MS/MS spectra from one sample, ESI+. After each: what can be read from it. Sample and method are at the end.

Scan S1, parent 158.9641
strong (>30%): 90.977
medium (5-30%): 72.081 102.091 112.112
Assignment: Unknown. RT 6.8 min.

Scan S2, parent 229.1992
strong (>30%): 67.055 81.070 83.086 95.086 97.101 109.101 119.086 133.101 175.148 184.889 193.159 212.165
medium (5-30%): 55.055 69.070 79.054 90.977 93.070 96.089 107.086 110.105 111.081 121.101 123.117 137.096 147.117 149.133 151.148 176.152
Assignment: Composition C13H26NO2+; not identified further. The selected precursor is its M+1 isotope peak. RT 6.7 min.

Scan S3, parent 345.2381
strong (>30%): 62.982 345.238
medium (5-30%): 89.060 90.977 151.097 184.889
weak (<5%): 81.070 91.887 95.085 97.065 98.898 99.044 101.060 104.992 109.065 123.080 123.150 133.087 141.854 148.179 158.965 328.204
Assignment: By mass alone: 151.097 C6H15O4+, 123.080 C8H11O+, 109.065 C7H9O+, 99.044 C5H7O2+, 89.060 C4H9O2+, 81.070 C6H9+. Commonly read as 89.060 (polyethylene glycol unit), though other structures fit. RT 6.7 min.

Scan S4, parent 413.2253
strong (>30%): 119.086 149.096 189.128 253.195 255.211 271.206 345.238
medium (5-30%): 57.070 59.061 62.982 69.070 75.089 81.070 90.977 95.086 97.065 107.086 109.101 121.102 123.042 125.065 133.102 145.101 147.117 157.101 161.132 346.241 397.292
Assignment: By mass alone: 161.132 C12H17+, 157.101 C12H13+, 149.096 C10H13O+, 147.117 C11H15+, 145.101 C11H13+, 133.102 C10H13+, 121.102 C9H13+, 119.086 C9H11+, 109.101 C8H13+, 107.086 C8H11+, 97.065 C6H9O+, 95.086 C7H11+, 81.070 C6H9+, 69.070 C5H9+, 59.061 C2H7N2+, 57.070 C4H9+. RT 6.7 min.

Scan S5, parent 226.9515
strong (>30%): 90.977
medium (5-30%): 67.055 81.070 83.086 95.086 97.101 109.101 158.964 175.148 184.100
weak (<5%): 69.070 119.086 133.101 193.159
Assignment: Probably not a sample metabolite as such: salt cluster ion, C3HO4F3Na3+. RT 6.8 min.

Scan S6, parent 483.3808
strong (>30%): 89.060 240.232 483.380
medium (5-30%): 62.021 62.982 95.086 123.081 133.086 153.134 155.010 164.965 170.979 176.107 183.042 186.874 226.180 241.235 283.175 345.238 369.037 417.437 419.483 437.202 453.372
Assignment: By mass alone: 133.086 C6H13O3+, 123.081 C8H11O+, 95.086 C7H11+, 89.060 C4H9O2+. Commonly read as 133.086 (polyethylene glycol unit), 89.060 (polyethylene glycol unit), though other structures fit. RT 6.7 min.

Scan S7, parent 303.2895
strong (>30%): 57.070 [C4H9+] 59.050 [C3H7O+] 71.086 [C5H11+] 85.101 [C6H13+] 90.977
medium (5-30%): 58.074 86.105 89.060 101.060 [C5H9O2+] 107.070 [C4H11O3+] 121.101 [C9H13+] 127.076 162.907 169.086 180.102 184.890
weak (<5%): 97.065 [C6H9O+] 113.060 123.081
Assignment: Tentatively 1-(1-dodecoxypropan-2-yloxy)propan-2-ol, CCCCCCCCCCCCOCC(C)OCC(C)O or a related isomer (C18H38O3, [M+H]+). Class: Organooxygen compounds. RT 6.8 min.
Possible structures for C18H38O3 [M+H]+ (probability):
  1-(1-dodecoxypropan-2-yloxy)propan-2-ol, CCCCCCCCCCCCOCC(C)OCC(C)O 0.52
  2-(2-dodecoxypropoxy)propan-1-ol, CCCCCCCCCCCCOC(C)COC(C)CO 0.08
  2-(2-tetradecoxyethoxy)ethanol, CCCCCCCCCCCCCCOCCOCCO 0.03
  other 0.37

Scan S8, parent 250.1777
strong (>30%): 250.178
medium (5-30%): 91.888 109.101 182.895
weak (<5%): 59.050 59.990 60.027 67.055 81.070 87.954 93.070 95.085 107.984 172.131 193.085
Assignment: Composition C13H25NNaO2+; not identified further. This ion alone may not settle the call. RT 6.7 min.

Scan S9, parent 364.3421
strong (>30%): 89.060 151.097 [C6H15O4+]
medium (5-30%): 133.086 152.100
weak (<5%): 107.070 [C4H11O3+]
Assignment: Tentatively 2-[2-(2-tetradecoxyethoxy)ethoxy]ethanol, CCCCCCCCCCCCCCOCCOCCOCCO or a related isomer (C20H42O4, [M+NH4]+). RT 6.7 min.
Possible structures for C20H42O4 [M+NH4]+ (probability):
  2-[2-(2-tetradecoxyethoxy)ethoxy]ethanol, CCCCCCCCCCCCCCOCCOCCOCCO 0.52
  2-[2-(2-tetradecan-2-yloxyethoxy)ethoxy]ethanol, CCCCCCCCCCCCC(C)OCCOCCOCCO 0.05
  other 0.43

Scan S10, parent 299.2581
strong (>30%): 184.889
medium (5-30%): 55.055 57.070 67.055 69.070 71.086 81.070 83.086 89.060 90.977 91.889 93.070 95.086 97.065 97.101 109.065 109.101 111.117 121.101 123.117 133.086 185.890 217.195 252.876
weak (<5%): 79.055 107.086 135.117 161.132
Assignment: Composition C18H35O3+; not identified further. Some main peaks are unassigned, so the spectrum may be mixed. RT 6.7 min.

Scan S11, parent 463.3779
strong (>30%): 165.091 [C10H13O2+]
medium (5-30%): 57.070 [C4H9+] 69.070 [C5H9+] 81.070 [C6H9+] 83.086 [C6H11+] 90.977 95.085 [C7H11+] 97.101 [C7H13+] 163.112 [C11H15O+] 166.094 205.123 [C13H17O2+] 427.357 [C29H47O2+ (2 H2O lost)] 428.362
weak (<5%): 91.889 109.101 [C8H13+] 177.092 [C11H13O2+]
Assignment: Tentatively Cc1c(C)c2c(c(C)c1O)CCC(C)(CCCC(C)CCCC(C)(O)CCCC(C)(C)O)O2 or a related isomer (C29H50O4, [M+H]+). RT 6.8 min.
Possible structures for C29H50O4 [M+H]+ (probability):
  Cc1c(C)c2c(c(C)c1O)CCC(C)(CCCC(C)CCCC(C)(O)CCCC(C)(C)O)O2 0.15
  Cc1c(C)c2c(c(C)c1O)CCC(C)(CCCC(C)CC(O)CC(C)CCCC(C)(C)O)O2 0.05
  other 0.80

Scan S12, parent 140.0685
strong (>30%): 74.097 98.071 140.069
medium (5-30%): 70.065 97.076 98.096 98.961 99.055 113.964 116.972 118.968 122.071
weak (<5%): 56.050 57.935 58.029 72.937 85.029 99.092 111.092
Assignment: By mass alone: 99.055 C4H7N2O+, 98.071 C4H8N3+, 70.065 C4H8N+, 56.050 C3H6N+. RT 6.7 min.

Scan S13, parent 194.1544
strong (>30%): 135.117 [C10H15+ (C2H5NO lost)]
medium (5-30%): 58.066 [C3H8N+] 60.045 [C2H6NO+] 89.060 93.070 [C7H9+] 107.086 [C8H11+ (C4H9NO lost)] 124.087 133.086 135.044 136.120 194.154 [C12H20NO+ precursor]
weak (<5%): 137.096 [C9H13O+ (C3H7N lost)] 152.143 [C10H18N+ (C2H2O lost)]
Assignment: Ion formula probably C12H20NO+. A better scan would help confirm this. RT 6.7 min.

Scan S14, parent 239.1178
strong (>30%): 239.118 [C15H15N2O+ precursor]
medium (5-30%): 89.060 90.977 118.065 [C8H8N+] 123.081 [C8H11O+] 146.060 [C9H8NO+ (C6H7N lost)] 147.068 [C9H9NO+•] 160.076 [C10H10NO+ (C5H5N lost)] 198.092 [C13H12NO+ (C2H3N lost)]
weak (<5%): 57.070 [C4H9+] 69.070 [C5H9+] 73.029 81.070 [C6H9+] 83.086 94.065 [C6H8N+] 95.085 [C7H11+] 97.101 101.060 121.101 133.086 135.117 148.071 163.112 181.123 195.123 198.222 211.123 [C14H15N2+ (CO lost)] 224.094 [C14H12N2O+•]
Assignment: Ion formula probably C15H15N2O+. The call may need more than this one scan. RT 6.8 min.

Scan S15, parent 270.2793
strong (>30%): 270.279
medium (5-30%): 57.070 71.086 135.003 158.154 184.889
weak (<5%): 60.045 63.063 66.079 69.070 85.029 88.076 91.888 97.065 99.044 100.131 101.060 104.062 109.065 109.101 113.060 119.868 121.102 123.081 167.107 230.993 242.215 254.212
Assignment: Ion C17H36NO+, likely [M+H]+ of C17H35NO; structure open. RT 6.7 min.
